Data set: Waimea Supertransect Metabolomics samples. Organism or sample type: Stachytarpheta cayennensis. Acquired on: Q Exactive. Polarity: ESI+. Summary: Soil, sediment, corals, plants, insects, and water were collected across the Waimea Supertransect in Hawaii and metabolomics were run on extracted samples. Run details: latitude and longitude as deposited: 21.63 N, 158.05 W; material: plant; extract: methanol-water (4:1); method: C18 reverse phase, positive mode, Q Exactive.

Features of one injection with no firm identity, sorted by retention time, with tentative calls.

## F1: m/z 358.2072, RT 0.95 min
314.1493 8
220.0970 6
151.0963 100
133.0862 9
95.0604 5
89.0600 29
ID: Small ions: 133.0862 C6H13O3+, 89.0600 C4H9O2+. Candidate ion formulas, none certain: C14H32NO9+, score 0.28.

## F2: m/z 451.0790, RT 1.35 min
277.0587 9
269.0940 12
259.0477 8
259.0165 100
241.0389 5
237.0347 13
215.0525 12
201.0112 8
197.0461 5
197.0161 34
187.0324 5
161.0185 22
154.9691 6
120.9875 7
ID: Unassigned.

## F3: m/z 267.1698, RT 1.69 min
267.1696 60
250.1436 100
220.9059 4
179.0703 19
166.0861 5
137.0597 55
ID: Likely COc1cc(CCC(=O)NCCCCN)ccc1O (C14H22N2O3, [M+H]+). Likely class: Phenols. Estimated probability 0.71.
Peak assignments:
  267.1696: C14H23N2O3+ (precursor)
  250.1436: C14H20NO3+ loss of NH3
  179.0703: C10H11O3+ (*C(=O)CCc1ccc(O)c(OC)c1)
  166.0861: C9H12NO2+
  137.0597: C8H9O2+ (*Cc1ccc(O)c(OC)c1)
Possible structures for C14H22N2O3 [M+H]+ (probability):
  COc1cc(CCC(=O)NCCCCN)ccc1O, p=0.71
  something else, p=0.29

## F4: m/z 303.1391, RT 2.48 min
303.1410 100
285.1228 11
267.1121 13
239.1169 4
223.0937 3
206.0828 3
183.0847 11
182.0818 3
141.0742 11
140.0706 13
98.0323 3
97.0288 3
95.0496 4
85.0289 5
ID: Small ions: 140.0706 C7H10NO2+, 97.0288 C5H5O2+, 95.0496 C6H7O+, 85.0289 C4H5O2+.

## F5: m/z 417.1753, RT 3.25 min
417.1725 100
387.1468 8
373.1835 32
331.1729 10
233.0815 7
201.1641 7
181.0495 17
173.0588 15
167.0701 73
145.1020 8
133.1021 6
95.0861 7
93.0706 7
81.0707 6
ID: Small ions: 95.0861 C7H11+.

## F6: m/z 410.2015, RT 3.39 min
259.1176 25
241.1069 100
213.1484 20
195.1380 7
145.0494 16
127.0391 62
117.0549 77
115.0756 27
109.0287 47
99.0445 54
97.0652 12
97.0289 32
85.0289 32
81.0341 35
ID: Tentative composition C17H32NO10+. Estimated probability 0.55.
Peak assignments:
  259.1176: C12H19O6+
  213.1484: C12H21O3+
  195.1380: C12H19O2+
  145.0494: C6H9O4+
  127.0391: C6H7O3+
  117.0549: C5H9O3+
  115.0756: C6H11O2+
  109.0287: C6H5O2+
  99.0445: C5H7O2+
  97.0652: C6H9O+
  97.0289: C5H5O2+
  85.0289: C4H5O2+
  81.0341: C5H5O+

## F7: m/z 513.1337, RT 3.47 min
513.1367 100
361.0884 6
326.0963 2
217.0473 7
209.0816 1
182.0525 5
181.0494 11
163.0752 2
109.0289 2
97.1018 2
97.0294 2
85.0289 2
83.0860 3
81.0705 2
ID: Small ions: 109.0289 C6H5O2+, 85.0289 C4H5O2+, 83.0860 C6H11+, 81.0705 C6H9+.

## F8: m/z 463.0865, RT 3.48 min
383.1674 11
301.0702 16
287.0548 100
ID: Tentatively Luteolin 7-glucuronide, O=C(O)C1OC(Oc2cc(O)c3c(=O)cc(-c4ccc(O)c(O)c4)oc3c2)C(O)C(O)C1O or a related isomer (C21H18O12, [M+H]+). Estimated probability 0.69.
Peak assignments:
  301.0702: C16H13O6+
  287.0548: C15H11O6+
Possible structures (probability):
  Scutellarein-7-glucuronide, O=C(O)C1OC(Oc2cc3oc(-c4ccc(O)cc4)cc(=O)c3c(O)c2O)C(O)C(O)C1O as [M+H]+, p=0.28
  Luteolin 7-glucuronide, O=C(O)C1OC(Oc2cc(O)c3c(=O)cc(-c4ccc(O)c(O)c4)oc3c2)C(O)C(O)C1O as [M+H]+, p=0.13
  O=C(O)C1OC(Oc2cc3c(O)cc(O)cc3[o+]c2-c2ccc(O)c(O)c2)C(O)C(O)C1O as [M]+, p=0.05
  Isoscutellarein 8-o-glucuronide, O=C(O)C1OC(Oc2c(O)cc(O)c3c(=O)cc(-c4ccc(O)cc4)oc23)C(O)C(O)C1O as [M+H]+, p=0.04
  O=C(O)C1OC(Oc2cc(O)c3cc(O)c(-c4ccc(O)c(O)c4)[o+]c3c2)C(O)C(O)C1O as [M]+, p=0.03
  something else, p=0.47

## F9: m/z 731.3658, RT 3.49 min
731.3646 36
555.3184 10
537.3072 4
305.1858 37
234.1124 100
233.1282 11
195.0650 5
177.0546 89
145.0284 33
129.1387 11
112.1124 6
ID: Small ions: 129.1387 C7H17N2+, 112.1124 C7H14N+.

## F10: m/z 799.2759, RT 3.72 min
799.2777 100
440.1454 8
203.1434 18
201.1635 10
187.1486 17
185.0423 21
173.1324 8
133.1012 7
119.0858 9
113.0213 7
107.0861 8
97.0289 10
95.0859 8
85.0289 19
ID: Ion C38H48NaO17+, likely [M+Na]+ of C38H48O17; structure open. Likely class: Lignan glycosides. Another ion of the same compound would help confirm this. Estimated probability 0.86.
Peak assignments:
  799.2777: C38H48NaO17+ (precursor)
  440.1454: C22H25NaO8+•
  203.1434: C14H19O+
  201.1635: C15H21+
  187.1486: C14H19+
  185.0423: C6H10NaO5+
  173.1324: C13H17+
  133.1012: C10H13+
  119.0858: C9H11+
  113.0213: C3H6NaO3+
  107.0861: C8H11+
  97.0289: C5H5O2+
  95.0859: C7H11+
  85.0289: C4H5O2+

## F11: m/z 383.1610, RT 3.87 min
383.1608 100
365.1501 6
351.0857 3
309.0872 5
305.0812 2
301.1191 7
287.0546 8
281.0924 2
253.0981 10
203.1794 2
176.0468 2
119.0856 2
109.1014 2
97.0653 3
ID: Neutral losses: H2O to 365.1501. Small ions: 119.0856 C9H11+, 109.1014 C8H13+, 97.0653 C6H9O+.

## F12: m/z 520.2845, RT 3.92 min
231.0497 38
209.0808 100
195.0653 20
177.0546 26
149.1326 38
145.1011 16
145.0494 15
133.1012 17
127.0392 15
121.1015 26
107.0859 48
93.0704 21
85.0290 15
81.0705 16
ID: Small ions: 149.1326 C11H17+, 145.1011 C11H13+, 133.1012 C10H13+, 127.0392 C6H7O3+, 121.1015 C9H13+, 107.0859 C8H11+, 93.0704 C7H9+, 85.0290 C4H5O2+, 81.0705 C6H9+.

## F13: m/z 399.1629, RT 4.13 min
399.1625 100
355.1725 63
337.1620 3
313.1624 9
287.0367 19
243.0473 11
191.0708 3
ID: Ion C17H28NaO9+, likely [M+Na]+ of C17H28O9; structure open. Estimated probability 0.75.
Peak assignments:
  399.1625: C17H28NaO9+ (precursor)
  355.1725: C16H28NaO7+ loss of CO2
  337.1620: C16H26NaO6+ loss of CH2O3
  313.1624: C14H26NaO6+ loss of C3H2O3
  243.0473: C8H12NaO7+
  191.0708: C11H11O3+
Possible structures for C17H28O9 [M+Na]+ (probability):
  CCCCCCCCOC1=C(O)C(=O)OC1(C(=O)C(O)CO)C(O)CO, p=0.07
  C=CC(CCCCC)OC1OC(COC(=O)CC(=O)O)C(O)C(O)C1O (in silico), p=0.07
  CCCCCCCCOC1=C(OC(=O)C(O)CO)C(C(O)CO)OC1=O, p=0.04
  something else, p=0.82

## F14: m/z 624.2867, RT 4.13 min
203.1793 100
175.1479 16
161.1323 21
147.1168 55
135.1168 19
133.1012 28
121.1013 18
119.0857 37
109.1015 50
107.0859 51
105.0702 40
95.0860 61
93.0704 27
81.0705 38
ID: Ion C27H46NO15+, likely [M+NH4]+ of C27H42O15; structure open. Estimated probability 0.78.
Peak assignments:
  203.1793: C15H23+
  175.1479: C13H19+
  161.1323: C12H17+
  147.1168: C11H15+
  135.1168: C10H15+
  133.1012: C10H13+
  121.1013: C9H13+
  119.0857: C9H11+
  109.1015: C8H13+
  107.0859: C8H11+
  105.0702: C8H9+
  95.0860: C7H11+
  93.0704: C7H9+
  81.0705: C6H9+

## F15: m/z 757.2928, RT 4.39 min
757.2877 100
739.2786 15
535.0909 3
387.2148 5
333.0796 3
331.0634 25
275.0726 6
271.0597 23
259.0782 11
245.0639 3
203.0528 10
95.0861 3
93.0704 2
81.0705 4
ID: Small ions: 95.0861 C7H11+, 93.0704 C7H9+.
